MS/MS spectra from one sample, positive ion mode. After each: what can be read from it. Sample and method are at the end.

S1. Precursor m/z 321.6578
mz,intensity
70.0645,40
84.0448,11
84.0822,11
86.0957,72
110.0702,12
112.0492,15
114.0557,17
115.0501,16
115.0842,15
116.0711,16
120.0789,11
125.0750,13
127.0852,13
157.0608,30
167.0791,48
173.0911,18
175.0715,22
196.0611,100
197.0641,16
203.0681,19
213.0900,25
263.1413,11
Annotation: Fragments with one fitting formula: 115.0501 C4H7N2O2+, 86.0957 C5H12N+, 84.0448 C4H6NO+, 70.0645 C4H8N+. Possible markers: 86.0957 (leucine or isoleucine immonium), 70.0645 (proline immonium). Formula: undetermined. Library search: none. RT 2.5 min.

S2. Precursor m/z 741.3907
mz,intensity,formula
155.0820,10,C7H11N2O2+
183.1485,8,C10H19N2O+
211.1436,5,C11H19N2O2+
217.1332,11,C13H17N2O+
230.1129,51,C9H16N3O4+
231.1149,6,
240.1702,5,C12H22N3O2+
245.1268,8,C12H15N5O+•
252.1339,7,C12H18N3O3+
302.1499,5,C16H20N3O3+
337.2224,19,
338.2256,4,
365.2177,20,
366.2216,4,
399.2021,5,
484.2901,31,
485.2942,8,
497.2698,4,C22H37N6O7+
512.2852,32,
513.2896,11,
594.3222,12,C27H44N7O8+
741.3903,100,C36H53N8O9+ (precursor)
Annotation: Ion C36H53N8O9+, likely [M+H]+ of C36H52N8O9; structure open. Confidence 0.86. RT 3.1 min.
Possible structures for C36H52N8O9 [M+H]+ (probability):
CCC(C)C(NC(=O)C1CCCN1C(=O)CNC(=O)C1CCCN1C(=O)C(N)Cc1ccccc1)C(=O)N1CCCC1C(=O)NC(CC(N)=O)C(=O)O, p=47%
none of these, p=53%

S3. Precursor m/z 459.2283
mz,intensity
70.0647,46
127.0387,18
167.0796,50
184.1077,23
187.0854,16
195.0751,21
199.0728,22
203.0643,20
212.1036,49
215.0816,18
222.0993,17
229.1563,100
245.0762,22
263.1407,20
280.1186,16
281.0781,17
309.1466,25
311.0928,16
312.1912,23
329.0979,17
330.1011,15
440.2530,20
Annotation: Fragments with one fitting formula: 127.0387 C6H7O3+, 70.0647 C4H8N+. Possible markers: 70.0647 (proline immonium). Formula: undetermined. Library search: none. RT 3.2 min.

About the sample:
Sample origin: Pseudomonas aeruginosa
Instrument: impact
Study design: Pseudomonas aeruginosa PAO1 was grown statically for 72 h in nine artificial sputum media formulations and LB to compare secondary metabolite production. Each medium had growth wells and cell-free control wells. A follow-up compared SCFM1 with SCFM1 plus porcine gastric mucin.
Sample metadata: medium: LB; strain: PAO1; setting: static 24-well plate, 37 C; time: 72 h
Study: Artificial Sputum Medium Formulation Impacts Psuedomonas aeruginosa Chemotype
